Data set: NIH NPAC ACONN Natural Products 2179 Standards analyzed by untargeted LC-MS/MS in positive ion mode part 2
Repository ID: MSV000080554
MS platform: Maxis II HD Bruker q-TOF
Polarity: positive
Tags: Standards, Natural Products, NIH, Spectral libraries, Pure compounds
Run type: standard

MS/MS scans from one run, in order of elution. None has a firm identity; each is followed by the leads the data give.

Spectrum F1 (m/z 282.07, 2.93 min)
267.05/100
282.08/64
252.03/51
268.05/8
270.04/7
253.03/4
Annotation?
Tentative composition C14H13NNaO4+.
Ranked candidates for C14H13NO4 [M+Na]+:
Skimmianine, COc1ccc2c(OC)c3ccoc3nc2c1OC 18%
Maculosidine, COc1cc(OC)c2nc3occc3c(OC)c2c1 5%
Kokusaginine, COc1cc2nc3occc3c(OC)c2cc1OC 3%
other 74%

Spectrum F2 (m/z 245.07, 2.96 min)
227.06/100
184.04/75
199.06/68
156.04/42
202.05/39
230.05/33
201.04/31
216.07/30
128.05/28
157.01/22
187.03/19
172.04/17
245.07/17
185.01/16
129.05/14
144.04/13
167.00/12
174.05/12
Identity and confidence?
Tentative composition C10H14ClN2O3+.

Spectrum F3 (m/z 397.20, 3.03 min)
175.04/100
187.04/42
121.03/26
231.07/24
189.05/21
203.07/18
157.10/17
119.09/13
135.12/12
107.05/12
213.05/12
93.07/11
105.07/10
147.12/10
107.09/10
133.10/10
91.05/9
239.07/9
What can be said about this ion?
Tentative composition C24H29O5+.

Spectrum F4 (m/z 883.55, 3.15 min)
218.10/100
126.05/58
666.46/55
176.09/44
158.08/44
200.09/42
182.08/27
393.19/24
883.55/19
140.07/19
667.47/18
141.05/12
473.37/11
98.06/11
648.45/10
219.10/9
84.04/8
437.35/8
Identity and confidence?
Tentative composition C46H79N2O14+.

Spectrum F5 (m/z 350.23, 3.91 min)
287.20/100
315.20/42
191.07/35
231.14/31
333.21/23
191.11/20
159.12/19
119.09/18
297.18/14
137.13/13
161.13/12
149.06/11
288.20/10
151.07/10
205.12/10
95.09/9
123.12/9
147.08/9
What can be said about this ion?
Tentative composition C20H32NO4+.

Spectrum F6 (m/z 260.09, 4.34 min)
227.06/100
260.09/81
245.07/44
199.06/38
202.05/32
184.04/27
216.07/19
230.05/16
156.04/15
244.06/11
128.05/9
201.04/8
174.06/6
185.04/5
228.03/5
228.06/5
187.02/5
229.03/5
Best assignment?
[M+H]+ of C14H13NO4; a weak lead is Skimmianine, COc1ccc2c(OC)c3ccoc3nc2c1OC or something close to it.
Ranked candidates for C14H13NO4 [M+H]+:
Skimmianine, COc1ccc2c(OC)c3ccoc3nc2c1OC 26%
2,3,4-trimethoxyfuro[2,3-h]quinoline, COc1nc2c(ccc3occc32)c(OC)c1OC 6%
Isoskimmianine, COc1ccc2c(=O)c3ccoc3n(C)c2c1OC 6%
other 62%

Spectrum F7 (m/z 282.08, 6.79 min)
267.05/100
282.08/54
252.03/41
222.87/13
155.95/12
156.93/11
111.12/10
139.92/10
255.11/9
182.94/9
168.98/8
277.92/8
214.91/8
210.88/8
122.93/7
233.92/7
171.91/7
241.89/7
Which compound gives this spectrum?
[M+Na]+ of C14H13NO4; a weak lead is Skimmianine, COc1ccc2c(OC)c3ccoc3nc2c1OC or something close to it.
Ranked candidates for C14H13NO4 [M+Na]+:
Skimmianine, COc1ccc2c(OC)c3ccoc3nc2c1OC 34%
Maculosidine, COc1cc(OC)c2nc3occc3c(OC)c2c1 8%
Kokusaginine, COc1cc2nc3occc3c(OC)c2cc1OC 3%
other 55%

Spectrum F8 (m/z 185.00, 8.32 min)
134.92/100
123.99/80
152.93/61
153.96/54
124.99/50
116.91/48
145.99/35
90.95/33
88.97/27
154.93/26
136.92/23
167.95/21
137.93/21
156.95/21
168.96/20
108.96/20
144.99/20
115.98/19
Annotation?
Reads as inorganic or metal-containing ion.
